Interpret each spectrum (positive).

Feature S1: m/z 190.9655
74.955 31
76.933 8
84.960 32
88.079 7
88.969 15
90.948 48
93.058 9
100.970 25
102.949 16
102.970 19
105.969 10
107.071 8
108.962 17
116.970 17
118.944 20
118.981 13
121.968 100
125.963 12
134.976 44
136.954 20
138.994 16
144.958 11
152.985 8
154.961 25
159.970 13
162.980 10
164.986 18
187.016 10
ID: Likely inorganic or metal-containing ion. This scan alone may not settle the call. (p = 0.78). tR 1.5 min.

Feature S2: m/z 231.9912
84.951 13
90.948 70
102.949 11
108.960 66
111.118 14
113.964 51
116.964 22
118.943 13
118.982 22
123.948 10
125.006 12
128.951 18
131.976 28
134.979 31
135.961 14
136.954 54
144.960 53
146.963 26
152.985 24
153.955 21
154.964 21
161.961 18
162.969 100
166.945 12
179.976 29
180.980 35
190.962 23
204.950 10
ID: Likely inorganic or metal-containing ion. (p = 0.80). tR 1.5 min.

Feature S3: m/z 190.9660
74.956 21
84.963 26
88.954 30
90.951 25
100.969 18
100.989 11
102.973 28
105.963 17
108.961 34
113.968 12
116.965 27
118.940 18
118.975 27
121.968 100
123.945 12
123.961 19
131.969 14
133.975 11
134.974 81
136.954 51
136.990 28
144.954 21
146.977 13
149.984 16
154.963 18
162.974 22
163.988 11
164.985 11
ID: Likely inorganic or metal-containing ion. This scan alone may not settle the call. (p = 0.77). tR 1.6 min.

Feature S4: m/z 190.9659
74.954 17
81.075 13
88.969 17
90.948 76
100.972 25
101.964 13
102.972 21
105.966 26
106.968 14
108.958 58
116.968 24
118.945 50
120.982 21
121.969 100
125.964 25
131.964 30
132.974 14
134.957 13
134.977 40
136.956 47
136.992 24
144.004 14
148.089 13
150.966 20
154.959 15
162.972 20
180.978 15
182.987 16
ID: Likely inorganic or metal-containing ion. This scan alone may not settle the call. (p = 0.78). tR 1.6 min.

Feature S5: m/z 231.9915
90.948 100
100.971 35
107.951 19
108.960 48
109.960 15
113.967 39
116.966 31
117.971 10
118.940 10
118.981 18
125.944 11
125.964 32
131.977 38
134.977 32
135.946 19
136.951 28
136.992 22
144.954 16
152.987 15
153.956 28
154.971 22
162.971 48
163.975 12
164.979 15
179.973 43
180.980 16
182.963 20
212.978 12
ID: Likely inorganic or metal-containing ion. (p = 0.80). tR 1.6 min.

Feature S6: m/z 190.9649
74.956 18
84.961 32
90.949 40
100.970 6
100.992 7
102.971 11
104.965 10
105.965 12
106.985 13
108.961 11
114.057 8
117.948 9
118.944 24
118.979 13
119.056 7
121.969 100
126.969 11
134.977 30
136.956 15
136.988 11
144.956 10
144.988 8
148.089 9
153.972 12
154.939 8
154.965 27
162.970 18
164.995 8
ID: Likely inorganic or metal-containing ion. This scan alone may not settle the call. (p = 0.78). tR 1.6 min.

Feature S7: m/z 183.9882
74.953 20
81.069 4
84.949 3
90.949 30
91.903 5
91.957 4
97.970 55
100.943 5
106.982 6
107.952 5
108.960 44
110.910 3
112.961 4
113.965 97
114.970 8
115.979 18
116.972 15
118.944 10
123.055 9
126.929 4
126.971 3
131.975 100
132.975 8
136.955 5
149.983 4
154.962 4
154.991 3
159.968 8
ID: Likely inorganic or metal-containing ion. (p = 0.80). tR 1.6 min.

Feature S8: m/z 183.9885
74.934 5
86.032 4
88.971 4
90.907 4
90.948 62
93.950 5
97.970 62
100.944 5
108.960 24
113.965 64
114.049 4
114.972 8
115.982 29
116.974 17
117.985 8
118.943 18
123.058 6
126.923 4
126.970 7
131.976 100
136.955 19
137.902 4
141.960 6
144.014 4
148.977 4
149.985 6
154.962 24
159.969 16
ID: Likely inorganic or metal-containing ion. (p = 0.80). tR 1.6 min.

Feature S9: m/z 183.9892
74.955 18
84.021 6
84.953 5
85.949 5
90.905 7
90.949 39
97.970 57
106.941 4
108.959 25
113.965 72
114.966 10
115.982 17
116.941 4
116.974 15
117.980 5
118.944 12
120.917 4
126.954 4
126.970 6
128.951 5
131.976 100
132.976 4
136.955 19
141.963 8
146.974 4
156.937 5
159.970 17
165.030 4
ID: Likely inorganic or metal-containing ion. (p = 0.80). tR 1.6 min.

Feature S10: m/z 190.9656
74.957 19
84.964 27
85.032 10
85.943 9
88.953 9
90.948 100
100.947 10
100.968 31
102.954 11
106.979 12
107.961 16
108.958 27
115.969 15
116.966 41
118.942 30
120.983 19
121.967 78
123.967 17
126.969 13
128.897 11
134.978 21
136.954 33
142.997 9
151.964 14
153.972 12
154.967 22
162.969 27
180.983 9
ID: Likely inorganic or metal-containing ion. This scan alone may not settle the call. (p = 0.78). tR 1.7 min.

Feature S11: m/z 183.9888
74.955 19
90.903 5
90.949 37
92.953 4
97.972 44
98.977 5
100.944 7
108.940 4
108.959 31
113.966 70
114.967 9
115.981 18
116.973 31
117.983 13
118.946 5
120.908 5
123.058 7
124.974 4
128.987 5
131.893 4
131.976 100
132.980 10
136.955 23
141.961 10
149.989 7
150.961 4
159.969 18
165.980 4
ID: Likely inorganic or metal-containing ion. (p = 0.80). tR 1.7 min.

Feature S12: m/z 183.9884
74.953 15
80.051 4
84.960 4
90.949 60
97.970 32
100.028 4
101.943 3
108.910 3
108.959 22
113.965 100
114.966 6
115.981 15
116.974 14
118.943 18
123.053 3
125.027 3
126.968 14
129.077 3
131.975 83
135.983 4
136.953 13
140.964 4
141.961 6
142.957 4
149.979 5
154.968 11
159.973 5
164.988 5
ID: Likely inorganic or metal-containing ion. (p = 0.80). tR 1.7 min.

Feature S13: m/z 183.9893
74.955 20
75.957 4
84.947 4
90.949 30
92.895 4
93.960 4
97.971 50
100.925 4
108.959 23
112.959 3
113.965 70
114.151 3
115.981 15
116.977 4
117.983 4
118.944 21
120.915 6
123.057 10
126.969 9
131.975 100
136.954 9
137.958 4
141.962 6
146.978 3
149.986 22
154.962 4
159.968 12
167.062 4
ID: Likely inorganic or metal-containing ion. (p = 0.80). tR 1.7 min.

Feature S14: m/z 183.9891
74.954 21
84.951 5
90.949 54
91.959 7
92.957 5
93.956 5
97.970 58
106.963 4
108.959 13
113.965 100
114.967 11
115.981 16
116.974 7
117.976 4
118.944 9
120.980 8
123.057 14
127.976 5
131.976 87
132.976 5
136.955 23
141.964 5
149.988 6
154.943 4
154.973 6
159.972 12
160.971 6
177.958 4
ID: Likely inorganic or metal-containing ion. (p = 0.80). tR 1.7 min.

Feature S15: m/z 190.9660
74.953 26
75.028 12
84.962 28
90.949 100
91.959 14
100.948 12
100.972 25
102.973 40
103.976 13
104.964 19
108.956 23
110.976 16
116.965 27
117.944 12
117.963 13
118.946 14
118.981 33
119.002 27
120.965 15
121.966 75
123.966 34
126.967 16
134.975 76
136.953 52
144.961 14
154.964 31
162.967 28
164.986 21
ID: Likely inorganic or metal-containing ion. This scan alone may not settle the call. (p = 0.78). tR 1.7 min.

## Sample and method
MS platform: maXis
Study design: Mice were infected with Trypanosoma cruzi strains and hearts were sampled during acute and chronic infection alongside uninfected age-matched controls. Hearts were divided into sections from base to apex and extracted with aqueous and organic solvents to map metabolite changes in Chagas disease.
Run type: blank
Title: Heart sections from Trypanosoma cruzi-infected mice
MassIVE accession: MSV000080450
